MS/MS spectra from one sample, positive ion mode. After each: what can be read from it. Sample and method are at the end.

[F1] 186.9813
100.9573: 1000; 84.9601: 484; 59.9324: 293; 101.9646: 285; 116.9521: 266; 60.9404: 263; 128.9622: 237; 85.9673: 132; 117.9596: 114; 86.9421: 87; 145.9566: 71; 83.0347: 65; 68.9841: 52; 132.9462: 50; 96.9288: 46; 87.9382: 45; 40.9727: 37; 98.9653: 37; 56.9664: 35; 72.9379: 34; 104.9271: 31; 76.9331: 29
Likely inorganic or metal-containing ion. Eluted at 14.2 min.

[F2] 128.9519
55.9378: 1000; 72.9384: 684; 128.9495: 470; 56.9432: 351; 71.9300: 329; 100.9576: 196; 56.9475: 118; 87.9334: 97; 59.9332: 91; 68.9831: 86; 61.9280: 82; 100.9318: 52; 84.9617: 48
Likely inorganic or metal-containing ion. Eluted at 14.3 min.

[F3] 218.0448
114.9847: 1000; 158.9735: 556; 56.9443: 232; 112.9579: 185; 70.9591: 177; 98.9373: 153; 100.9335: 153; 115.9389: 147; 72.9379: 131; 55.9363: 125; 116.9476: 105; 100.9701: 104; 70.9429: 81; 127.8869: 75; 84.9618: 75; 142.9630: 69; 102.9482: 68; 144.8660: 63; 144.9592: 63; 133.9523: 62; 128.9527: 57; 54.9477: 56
Likely inorganic or metal-containing ion. Eluted at 14.4 min.

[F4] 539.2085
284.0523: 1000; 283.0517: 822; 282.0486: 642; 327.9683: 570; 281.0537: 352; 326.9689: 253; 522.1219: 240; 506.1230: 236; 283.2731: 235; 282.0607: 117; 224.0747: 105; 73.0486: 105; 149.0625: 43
Formula candidates: C21H35N2O14+ (score 0.10, explains 79%). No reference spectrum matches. Eluted at 14.0 min.

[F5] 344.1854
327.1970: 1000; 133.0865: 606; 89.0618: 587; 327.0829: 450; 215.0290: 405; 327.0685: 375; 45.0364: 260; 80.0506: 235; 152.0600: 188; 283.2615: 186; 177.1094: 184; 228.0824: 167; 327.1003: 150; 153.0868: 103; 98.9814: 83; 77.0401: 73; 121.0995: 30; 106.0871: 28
Ion formula probably C20H26NO4+. Some main peaks are unassigned, so the spectrum may be mixed. Eluted at 13.9 min.

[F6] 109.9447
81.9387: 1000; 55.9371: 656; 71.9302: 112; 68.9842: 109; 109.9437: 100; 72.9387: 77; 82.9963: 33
Likely inorganic or metal-containing ion. Eluted at 14.3 min.

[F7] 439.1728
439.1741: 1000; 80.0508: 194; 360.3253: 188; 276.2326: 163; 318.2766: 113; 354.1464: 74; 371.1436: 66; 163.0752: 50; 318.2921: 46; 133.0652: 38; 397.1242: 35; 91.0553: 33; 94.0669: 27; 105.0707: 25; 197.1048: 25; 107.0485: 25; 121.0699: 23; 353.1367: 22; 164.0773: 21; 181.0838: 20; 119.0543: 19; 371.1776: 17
Neutral losses: C3H6 to 397.1242. Small ions: 105.0707 C8H9+, 91.0553 C7H7+, 80.0508 C5H6N+. Commonly read as 91.0553 (benzyl or tropylium), though other structures fit. Formula: undetermined. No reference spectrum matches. Eluted at 14.0 min.

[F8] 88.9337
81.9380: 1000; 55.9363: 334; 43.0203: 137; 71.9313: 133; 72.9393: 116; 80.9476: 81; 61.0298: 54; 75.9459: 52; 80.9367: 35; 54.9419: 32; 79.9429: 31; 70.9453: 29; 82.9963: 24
Likely inorganic or metal-containing ion. Eluted at 14.3 min.

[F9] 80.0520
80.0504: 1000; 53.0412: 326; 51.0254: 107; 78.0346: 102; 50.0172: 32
Neutral losses: HCN to 53.0412. The ion is C5H6N+. Eluted at 14.3 min.

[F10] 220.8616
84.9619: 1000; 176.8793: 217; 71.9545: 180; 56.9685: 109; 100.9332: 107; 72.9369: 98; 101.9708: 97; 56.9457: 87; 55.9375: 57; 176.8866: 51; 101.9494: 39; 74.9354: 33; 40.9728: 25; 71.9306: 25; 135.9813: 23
Likely inorganic or metal-containing ion. Eluted at 14.2 min.

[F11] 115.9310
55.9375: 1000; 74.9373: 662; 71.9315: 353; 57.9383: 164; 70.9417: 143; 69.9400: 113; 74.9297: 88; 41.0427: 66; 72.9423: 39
Likely inorganic or metal-containing ion. Eluted at 14.3 min.

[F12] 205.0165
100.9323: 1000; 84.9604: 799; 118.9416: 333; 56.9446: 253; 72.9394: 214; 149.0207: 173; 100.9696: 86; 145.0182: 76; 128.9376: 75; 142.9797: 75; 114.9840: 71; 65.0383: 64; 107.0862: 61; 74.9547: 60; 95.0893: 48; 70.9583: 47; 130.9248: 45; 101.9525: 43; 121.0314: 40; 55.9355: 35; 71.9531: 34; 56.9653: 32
Likely inorganic or metal-containing ion. Eluted at 14.3 min.

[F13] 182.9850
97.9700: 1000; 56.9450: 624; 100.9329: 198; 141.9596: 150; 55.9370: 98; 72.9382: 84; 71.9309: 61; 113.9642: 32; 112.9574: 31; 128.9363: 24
Likely iron adduct ion: FeC5H7N2O2+. Eluted at 14.3 min.

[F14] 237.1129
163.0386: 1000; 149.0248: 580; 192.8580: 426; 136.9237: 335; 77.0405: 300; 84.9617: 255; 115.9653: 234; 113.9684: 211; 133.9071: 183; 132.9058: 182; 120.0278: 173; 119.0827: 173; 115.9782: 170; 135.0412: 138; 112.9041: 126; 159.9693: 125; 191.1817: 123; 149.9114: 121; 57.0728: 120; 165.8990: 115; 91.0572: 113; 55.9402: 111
Ion formula probably C13H17O4+. Some main peaks are unassigned, so the spectrum may be mixed. Eluted at 14.5 min.

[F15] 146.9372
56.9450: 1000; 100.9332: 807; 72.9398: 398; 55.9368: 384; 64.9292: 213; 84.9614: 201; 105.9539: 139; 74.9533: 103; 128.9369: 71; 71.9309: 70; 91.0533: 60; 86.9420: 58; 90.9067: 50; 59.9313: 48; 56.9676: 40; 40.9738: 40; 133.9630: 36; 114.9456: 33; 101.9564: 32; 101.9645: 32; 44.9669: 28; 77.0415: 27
Likely inorganic or metal-containing ion. Eluted at 14.2 min.

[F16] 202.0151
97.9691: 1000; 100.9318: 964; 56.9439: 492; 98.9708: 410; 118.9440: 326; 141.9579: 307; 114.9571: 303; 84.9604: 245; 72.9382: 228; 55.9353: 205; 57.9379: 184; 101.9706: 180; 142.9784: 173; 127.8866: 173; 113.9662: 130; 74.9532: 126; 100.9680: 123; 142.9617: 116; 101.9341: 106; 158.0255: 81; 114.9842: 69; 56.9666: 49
Likely inorganic or metal-containing ion. Eluted at 14.3 min.

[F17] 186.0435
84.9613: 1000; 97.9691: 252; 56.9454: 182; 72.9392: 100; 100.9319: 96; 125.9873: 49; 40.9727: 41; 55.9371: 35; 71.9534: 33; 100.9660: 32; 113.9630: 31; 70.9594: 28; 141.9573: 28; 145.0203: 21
Likely inorganic or metal-containing ion. Eluted at 14.3 min.

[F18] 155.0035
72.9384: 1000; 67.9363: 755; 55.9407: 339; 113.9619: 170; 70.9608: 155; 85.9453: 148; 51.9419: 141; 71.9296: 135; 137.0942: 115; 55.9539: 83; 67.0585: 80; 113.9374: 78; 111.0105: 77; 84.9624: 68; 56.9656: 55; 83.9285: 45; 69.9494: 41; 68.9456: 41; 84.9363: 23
Likely inorganic or metal-containing ion. Eluted at 14.3 min.

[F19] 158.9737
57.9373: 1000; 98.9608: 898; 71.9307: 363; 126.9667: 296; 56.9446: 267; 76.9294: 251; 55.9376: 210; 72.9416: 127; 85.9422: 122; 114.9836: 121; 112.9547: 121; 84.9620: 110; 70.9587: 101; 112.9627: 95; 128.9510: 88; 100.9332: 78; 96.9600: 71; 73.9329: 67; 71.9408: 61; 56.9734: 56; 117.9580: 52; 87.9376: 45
Likely inorganic or metal-containing ion. Eluted at 14.2 min.

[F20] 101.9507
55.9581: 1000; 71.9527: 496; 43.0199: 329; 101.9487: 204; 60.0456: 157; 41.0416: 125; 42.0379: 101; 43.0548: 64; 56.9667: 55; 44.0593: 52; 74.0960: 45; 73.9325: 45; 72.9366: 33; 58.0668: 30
Formula: undetermined. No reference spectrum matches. Eluted at 14.2 min.

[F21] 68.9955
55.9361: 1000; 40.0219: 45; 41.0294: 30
Likely inorganic or metal-containing ion. A better scan would help confirm this. Eluted at 14.2 min.

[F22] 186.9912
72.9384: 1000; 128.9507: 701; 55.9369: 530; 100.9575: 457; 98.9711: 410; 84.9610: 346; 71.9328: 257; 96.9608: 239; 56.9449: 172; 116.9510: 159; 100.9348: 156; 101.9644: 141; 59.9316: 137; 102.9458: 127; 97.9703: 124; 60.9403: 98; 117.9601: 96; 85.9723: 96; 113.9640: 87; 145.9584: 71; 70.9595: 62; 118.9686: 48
Likely inorganic or metal-containing ion. Eluted at 14.3 min.

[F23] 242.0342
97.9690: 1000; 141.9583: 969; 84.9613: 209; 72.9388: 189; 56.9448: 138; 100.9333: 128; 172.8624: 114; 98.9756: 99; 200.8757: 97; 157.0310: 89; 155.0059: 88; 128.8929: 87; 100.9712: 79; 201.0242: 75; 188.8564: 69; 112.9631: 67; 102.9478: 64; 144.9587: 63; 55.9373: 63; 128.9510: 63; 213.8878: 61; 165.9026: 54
Likely inorganic or metal-containing ion. Eluted at 14.3 min.

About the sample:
Source given for the study: unidentified soil organisms
Instrument: TripleTOF 5600
Method: positive mode, TripleTOF 5600
Material: soil
Study: Nitrogen deposition soil samples
